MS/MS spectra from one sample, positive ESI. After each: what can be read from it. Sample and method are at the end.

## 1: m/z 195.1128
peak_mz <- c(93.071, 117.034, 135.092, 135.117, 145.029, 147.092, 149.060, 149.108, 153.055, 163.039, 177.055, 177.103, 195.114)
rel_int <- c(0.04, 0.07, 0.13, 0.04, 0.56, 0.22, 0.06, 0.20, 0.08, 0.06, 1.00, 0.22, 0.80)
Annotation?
Mass differences fit H2O to 177.103, CH2O2 to 149.108, C2H4O2 to 135.092. Composition C10H15N2O2+; not identified further. It comes off at 9.5 min.

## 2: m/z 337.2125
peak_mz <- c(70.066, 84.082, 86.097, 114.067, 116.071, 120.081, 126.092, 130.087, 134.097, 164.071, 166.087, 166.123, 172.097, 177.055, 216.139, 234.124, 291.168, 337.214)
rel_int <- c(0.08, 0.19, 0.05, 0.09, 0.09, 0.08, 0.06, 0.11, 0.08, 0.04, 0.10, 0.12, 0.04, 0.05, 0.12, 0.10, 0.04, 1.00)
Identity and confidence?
Tentative composition C18H29N2O4+. This spectrum alone may not be enough to confirm it. It comes off at 9.4 min.

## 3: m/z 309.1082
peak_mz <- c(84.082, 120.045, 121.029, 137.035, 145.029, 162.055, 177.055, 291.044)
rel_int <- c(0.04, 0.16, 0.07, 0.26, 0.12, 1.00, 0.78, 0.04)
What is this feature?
Tentatively 2-[(4-acetamidobenzoyl)amino]pentanedioic acid, CC(=O)Nc1ccc(C(=O)NC(CCC(=O)O)C(=O)O)cc1 (C14H16N2O6, [M+H]+). Class: Carboxylic acids and derivatives. This scan alone may not settle the call. It comes off at 9.4 min.
Structure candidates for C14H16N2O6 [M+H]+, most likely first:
- 0.60 2-[(4-acetamidobenzoyl)amino]pentanedioic acid, CC(=O)Nc1ccc(C(=O)NC(CCC(=O)O)C(=O)O)cc1
- 0.40 none of these

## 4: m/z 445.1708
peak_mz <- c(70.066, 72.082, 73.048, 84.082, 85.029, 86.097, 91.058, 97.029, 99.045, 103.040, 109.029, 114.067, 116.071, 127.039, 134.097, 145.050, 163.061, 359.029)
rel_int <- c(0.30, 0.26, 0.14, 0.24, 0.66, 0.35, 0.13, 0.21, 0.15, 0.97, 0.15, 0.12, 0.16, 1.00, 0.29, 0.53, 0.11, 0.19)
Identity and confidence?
By mass alone: 134.097 C9H12N+, 103.040 C4H7O3+, 86.097 C5H12N+, 85.029 C4H5O2+, 70.066 C4H8N+. Possible markers: 86.097 (leucine or isoleucine immonium), 70.066 (proline immonium). No formula scored well. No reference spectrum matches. It comes off at 9.5 min.

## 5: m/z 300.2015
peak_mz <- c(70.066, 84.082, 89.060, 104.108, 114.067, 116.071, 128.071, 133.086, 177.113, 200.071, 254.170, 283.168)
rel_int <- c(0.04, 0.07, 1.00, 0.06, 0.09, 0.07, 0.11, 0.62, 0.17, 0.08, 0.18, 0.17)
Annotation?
Likely Hexaethylene glycol, OCCOCCOCCOCCOCCOCCO (C12H26O7, [M+NH4]+). It comes off at 9.4 min.
Structure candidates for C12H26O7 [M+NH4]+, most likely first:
- 0.85 Hexaethylene glycol, OCCOCCOCCOCCOCCOCCO
- 0.15 none of these

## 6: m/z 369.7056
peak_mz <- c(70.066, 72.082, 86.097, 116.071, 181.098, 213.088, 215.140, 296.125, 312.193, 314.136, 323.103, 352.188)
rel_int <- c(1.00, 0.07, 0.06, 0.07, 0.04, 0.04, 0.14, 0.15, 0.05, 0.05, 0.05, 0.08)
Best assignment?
By mass alone: 116.071 C5H10NO2+, 86.097 C5H12N+, 72.082 C4H10N+, 70.066 C4H8N+. Possible markers: 70.066 (proline immonium). No formula scored well. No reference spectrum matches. It comes off at 9.5 min.

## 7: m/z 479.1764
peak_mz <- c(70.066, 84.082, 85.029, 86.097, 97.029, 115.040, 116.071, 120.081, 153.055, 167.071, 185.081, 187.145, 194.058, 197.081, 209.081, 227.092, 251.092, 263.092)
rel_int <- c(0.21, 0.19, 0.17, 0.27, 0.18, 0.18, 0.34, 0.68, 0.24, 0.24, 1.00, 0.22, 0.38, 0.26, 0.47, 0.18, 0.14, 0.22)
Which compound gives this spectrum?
By mass alone: 120.081 C8H10N+, 116.071 C5H10NO2+, 86.097 C5H12N+, 84.082 C5H10N+, 70.066 C4H8N+. Possible markers: 120.081 (phenylalanine immonium), 86.097 (leucine or isoleucine immonium), 84.082 (lysine or pipecolate immonium). No formula scored well. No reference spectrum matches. It comes off at 9.4 min.

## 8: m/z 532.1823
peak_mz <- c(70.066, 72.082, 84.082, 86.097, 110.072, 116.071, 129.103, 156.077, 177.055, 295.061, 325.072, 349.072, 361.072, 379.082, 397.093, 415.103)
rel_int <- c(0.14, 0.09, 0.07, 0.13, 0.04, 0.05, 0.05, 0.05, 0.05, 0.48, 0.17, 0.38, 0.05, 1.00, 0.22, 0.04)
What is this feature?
Tentative composition C27H26N5O7+. It comes off at 9.5 min.

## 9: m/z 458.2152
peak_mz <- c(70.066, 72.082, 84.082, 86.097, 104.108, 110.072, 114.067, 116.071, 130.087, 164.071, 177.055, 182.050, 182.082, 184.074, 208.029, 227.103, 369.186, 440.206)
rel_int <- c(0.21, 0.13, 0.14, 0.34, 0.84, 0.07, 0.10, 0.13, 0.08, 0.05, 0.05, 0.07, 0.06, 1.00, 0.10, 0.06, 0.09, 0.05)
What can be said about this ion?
Assigned ions: 184.074 C5H15NO4P+, 104.108 C5H14NO+. A weak lead: LPC 10:1;O3, C18H36NO10P, [M+H]+. It comes off at 9.5 min.

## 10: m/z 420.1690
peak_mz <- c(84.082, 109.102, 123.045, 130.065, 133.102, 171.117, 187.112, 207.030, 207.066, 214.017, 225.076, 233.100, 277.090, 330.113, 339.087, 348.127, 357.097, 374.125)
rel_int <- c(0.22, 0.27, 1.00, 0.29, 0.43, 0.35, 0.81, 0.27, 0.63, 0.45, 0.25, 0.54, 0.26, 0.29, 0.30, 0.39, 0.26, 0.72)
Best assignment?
By mass alone: 171.117 C13H15+, 133.102 C10H13+, 130.065 C9H8N+, 109.102 C8H13+, 84.082 C5H10N+. Possible markers: 130.065 (indole methylene), 84.082 (lysine or pipecolate immonium). No formula scored well. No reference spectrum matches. It comes off at 9.4 min.

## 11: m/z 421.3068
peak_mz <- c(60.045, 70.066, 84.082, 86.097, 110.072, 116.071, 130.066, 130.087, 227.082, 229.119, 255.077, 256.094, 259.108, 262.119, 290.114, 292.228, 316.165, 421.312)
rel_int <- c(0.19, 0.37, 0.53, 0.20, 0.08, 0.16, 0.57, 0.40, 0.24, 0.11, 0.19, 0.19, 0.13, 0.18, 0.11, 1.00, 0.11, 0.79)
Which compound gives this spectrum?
By mass alone: 130.066 C9H8N+, 86.097 C5H12N+, 84.082 C5H10N+, 70.066 C4H8N+, 60.045 C2H6NO+. Possible markers: 130.066 (indole methylene), 86.097 (leucine or isoleucine immonium), 84.082 (lysine or pipecolate immonium). Ranked ion formulas (unconfirmed): C24H41N2O4+, score 0.63. If right, neutral C24H40N2O4, [M+H]+. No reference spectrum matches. It comes off at 9.5 min.

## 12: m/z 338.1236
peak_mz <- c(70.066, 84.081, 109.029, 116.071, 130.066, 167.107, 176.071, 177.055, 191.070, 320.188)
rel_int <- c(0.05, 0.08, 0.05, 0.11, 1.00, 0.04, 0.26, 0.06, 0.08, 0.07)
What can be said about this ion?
Mass differences fit C6H10O5 to 176.071. Peaks explained: 176.071 C10H10NO2+, 130.066 C9H8N+, 116.071 C5H10NO2+, 84.081 C5H10N+. Ion C16H20NO7+, likely [M+H]+ of C16H19NO7; structure open. It comes off at 9.5 min.
Structure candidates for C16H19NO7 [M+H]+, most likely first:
- 0.25 1-DL-(Indole-3-acetyl)-myo-inositol, O=C(Cc1c[nH]c2ccccc12)OC1C(O)C(O)C(O)C(O)C1O
- 0.15 Iaa-glucose, O=C(Cc1c[nH]c2ccccc12)OC1OC(CO)C(O)C(O)C1O
- 0.60 none of these

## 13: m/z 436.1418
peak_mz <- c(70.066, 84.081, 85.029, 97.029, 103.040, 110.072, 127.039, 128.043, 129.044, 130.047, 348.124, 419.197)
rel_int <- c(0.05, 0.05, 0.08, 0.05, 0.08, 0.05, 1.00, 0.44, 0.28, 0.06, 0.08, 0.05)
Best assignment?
By mass alone: 103.040 C4H7O3+, 85.029 C4H5O2+. No formula scored well. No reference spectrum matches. It comes off at 9.4 min.

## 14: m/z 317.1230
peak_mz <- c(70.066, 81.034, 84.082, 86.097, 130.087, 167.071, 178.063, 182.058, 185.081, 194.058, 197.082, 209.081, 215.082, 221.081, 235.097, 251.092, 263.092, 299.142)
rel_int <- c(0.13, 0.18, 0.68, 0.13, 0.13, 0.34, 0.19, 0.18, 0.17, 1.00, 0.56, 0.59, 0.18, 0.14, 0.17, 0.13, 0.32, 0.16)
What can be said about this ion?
Mass differences fit 3 H2O to 263.092, C5H8O4 to 185.081. By mass alone: 86.097 C5H12N+, 84.082 C5H10N+, 81.034 C5H5O+, 70.066 C4H8N+. Possible markers: 84.082 (lysine or pipecolate immonium). No formula scored well. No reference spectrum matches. It comes off at 9.4 min.

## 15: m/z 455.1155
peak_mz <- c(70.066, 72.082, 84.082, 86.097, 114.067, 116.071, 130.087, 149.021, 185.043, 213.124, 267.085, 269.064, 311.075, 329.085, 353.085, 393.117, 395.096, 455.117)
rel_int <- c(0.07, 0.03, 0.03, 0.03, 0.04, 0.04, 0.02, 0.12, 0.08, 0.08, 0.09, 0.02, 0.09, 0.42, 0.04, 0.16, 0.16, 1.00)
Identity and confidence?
Mass differences fit C2H4O2 to 395.096. By mass alone: 116.071 C5H10NO2+, 86.097 C5H12N+, 84.082 C5H10N+, 72.082 C4H10N+, 70.066 C4H8N+. Possible markers: 70.066 (proline immonium). No formula scored well. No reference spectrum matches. It comes off at 9.4 min.

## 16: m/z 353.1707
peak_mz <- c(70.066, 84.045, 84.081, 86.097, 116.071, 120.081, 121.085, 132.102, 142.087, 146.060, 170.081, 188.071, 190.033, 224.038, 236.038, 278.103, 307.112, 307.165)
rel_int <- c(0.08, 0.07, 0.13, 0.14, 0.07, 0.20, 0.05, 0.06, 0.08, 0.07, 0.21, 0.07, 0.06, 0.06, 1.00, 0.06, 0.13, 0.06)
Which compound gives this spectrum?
Ion C17H25N2O6+, likely [M+H]+ of C17H24N2O6; structure open. Much of the strong signal is not assigned to this ion. It comes off at 9.5 min.

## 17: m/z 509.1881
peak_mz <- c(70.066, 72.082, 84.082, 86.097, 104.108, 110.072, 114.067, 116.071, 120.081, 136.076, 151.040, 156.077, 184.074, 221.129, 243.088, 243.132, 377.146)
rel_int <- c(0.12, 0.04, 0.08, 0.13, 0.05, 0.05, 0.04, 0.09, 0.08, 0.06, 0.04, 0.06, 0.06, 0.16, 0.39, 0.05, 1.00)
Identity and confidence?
Mass differences fit C5H8O4 to 377.146. Peaks explained: 221.129 C12H17N2O2+, 116.071 C5H10NO2+, 86.097 C5H12N+, 70.066 C4H8N+. Likely Lampteroflavin, Cc1cc2nc3c(=O)[nH]c(=O)nc-3n(CC(O)C(O)C(O)COC3OC(CO)C(O)C3O)c2cc1C or a close isomer (C22H28N4O10, [M+H]+). Class: Pteridines and derivatives. It comes off at 9.5 min.
Structure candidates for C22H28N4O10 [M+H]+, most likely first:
- 0.71 Lampteroflavin, Cc1cc2nc3c(=O)[nH]c(=O)nc-3n(CC(O)C(O)C(O)COC3OC(CO)C(O)C3O)c2cc1C
- 0.29 none of these

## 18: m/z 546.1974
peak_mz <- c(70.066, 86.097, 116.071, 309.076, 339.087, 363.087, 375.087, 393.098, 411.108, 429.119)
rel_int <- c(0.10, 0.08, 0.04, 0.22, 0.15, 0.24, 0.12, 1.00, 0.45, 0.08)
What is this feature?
By mass alone: 86.097 C5H12N+, 70.066 C4H8N+. No formula scored well. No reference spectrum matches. It comes off at 9.5 min.

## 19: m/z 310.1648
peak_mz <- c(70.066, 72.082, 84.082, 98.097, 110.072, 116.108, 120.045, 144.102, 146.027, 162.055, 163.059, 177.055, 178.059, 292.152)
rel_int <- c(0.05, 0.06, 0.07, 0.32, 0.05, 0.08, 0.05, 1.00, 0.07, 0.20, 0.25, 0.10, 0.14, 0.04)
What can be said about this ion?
Fragment formulas: 177.055 C10H9O3+, 162.055 C9H8NO2+, 144.102 C7H14NO2+, 98.097 C6H12N+. Tentative composition C16H24NO5+. It comes off at 9.4 min.

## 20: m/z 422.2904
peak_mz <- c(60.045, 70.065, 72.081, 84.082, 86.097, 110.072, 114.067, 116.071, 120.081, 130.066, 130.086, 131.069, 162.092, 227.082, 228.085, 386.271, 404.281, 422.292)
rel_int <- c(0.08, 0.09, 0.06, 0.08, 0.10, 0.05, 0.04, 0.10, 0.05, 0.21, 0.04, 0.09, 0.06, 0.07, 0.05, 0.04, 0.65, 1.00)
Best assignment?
Mass differences fit H2O to 404.281. Assigned ions: 404.281 C24H38NO4+, 130.066 C9H8N+, 116.071 C5H10NO2+, 86.097 C5H12N+. Ion C24H40NO5+, likely [M+H]+ of C24H39NO5; structure open. It comes off at 9.4 min.

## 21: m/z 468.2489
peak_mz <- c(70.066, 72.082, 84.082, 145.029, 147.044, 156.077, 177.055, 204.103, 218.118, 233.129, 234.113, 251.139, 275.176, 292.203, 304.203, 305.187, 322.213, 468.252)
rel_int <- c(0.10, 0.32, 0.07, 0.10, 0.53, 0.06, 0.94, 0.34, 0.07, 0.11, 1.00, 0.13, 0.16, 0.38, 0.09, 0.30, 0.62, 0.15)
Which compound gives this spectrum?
Tentatively COc1cc(C=CC(=O)NCCCCNCCCNC(=O)C=Cc2ccc(O)cc2)ccc1O or a related isomer (C26H33N3O5, [M+H]+). It comes off at 9.4 min.
Structure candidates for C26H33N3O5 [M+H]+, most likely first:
- 0.04 COc1cc(C=CC(=O)NCCCCNCCCNC(=O)C=Cc2ccc(O)cc2)ccc1O
- 0.04 COc1cc(C=CC(=O)NCCCN(CCCCN)C(=O)C=Cc2ccc(O)cc2)ccc1O
- 0.03 COc1cc(C=CC(=O)NCCCNCCCCNC(=O)C=Cc2ccc(O)cc2)ccc1O
- 0.03 COc1cc(C=CC(=O)N(CCCCN)CCCNC(=O)C=Cc2ccc(O)cc2)ccc1O
- 0.86 none of these

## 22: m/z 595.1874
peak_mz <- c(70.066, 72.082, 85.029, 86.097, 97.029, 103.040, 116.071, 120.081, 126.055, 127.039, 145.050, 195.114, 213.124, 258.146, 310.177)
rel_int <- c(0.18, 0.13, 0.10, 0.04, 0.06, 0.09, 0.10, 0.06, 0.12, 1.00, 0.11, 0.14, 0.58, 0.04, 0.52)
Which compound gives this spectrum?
By mass alone: 116.071 C5H10NO2+, 103.040 C4H7O3+, 85.029 C4H5O2+, 72.082 C4H10N+, 70.066 C4H8N+. Possible markers: 70.066 (proline immonium). No formula scored well. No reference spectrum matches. It comes off at 9.4 min.

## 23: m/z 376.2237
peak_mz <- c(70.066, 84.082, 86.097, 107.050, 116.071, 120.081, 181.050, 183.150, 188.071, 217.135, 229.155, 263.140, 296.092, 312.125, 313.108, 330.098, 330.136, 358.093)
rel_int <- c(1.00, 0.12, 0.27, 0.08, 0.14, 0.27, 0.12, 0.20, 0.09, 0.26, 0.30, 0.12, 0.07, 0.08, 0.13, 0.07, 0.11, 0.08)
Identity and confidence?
Ion C20H30N3O4+, likely [M+H]+ of C20H29N3O4; structure open. It comes off at 9.4 min.
Structure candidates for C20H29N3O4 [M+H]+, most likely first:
- 0.21 Phe-Pro-Ile, CCC(C)C(NC(=O)C1CCCN1C(=O)C(N)Cc1ccccc1)C(=O)O
- 0.06 Leu-Pro-Phe, CC(C)CC(N)C(=O)N1CCCC1C(=O)NC(Cc1ccccc1)C(=O)O
- 0.05 Ile-Pro-Phe, CCC(C)C(N)C(=O)N1CCCC1C(=O)NC(Cc1ccccc1)C(=O)O
- 0.68 none of these

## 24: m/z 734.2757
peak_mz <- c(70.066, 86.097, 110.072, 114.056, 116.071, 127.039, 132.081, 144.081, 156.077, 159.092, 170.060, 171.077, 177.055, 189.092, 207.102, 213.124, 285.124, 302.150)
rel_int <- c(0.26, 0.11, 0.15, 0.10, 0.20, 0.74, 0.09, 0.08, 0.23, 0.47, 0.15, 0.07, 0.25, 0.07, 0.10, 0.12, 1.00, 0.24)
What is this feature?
By mass alone: 159.092 C10H11N2+, 156.077 C6H10N3O2+, 116.071 C5H10NO2+, 86.097 C5H12N+, 70.066 C4H8N+. Possible markers: 159.092 (tryptophan immonium), 70.066 (proline immonium). No formula scored well. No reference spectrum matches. It comes off at 9.4 min.

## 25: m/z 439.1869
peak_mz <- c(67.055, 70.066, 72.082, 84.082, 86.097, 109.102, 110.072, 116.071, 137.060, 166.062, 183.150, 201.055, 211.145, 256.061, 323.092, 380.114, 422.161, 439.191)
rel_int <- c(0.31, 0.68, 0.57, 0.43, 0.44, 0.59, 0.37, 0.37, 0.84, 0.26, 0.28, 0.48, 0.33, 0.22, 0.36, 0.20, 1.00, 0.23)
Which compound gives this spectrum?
Mass differences fit NH3 to 422.161, C3H9N to 380.114. Ranked ion formulas (unconfirmed): C16H31N4O8S+, score 0.53. If C16H31N4O8S+: peaks explained: 422.161 C16H28N3O8S+, 137.060 C8H9O2+, 109.102 C8H13+, 70.066 C4H8N+. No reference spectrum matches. It comes off at 9.5 min.

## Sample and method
Source: Mus musculus
MS platform: Q-Exactive
Study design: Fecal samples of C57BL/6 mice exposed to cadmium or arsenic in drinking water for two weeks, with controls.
This injection: medium: drinking water; material: feces; strain: C57BL/6; method: nanoLC Q-Exactive positive DDA; time: 2 weeks exposure
Data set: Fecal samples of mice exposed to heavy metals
